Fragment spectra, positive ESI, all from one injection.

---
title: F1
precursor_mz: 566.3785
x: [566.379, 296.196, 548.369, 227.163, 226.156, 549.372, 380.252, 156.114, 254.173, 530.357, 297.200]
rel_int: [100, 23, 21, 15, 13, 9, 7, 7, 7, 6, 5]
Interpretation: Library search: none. No formula scored well. Mass differences fit H2O to 548.369, 2 H2O to 530.357. Observed at 6.8 min.

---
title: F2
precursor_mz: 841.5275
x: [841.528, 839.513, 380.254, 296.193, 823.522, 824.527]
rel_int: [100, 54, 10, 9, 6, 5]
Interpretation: Tentative composition C46H73N4O10+. Observed at 7.9 min.

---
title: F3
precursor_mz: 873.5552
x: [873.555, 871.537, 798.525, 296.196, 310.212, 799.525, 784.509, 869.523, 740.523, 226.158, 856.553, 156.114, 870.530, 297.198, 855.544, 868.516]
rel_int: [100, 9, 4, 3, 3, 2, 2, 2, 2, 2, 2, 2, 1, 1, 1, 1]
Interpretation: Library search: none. No formula scored well. Mass differences fit H2O to 855.544, C2H5NO2 to 798.525. Observed at 7.7 min.

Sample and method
Organism or sample type: Streptomyces
MS platform: Bruker maXis ESI Quadrupole TOF
Extract: methanol, solid phase extraction
Material: agar culture extract
Medium: YPM agar
Tags: Streptomyces, Insect-associated
Repository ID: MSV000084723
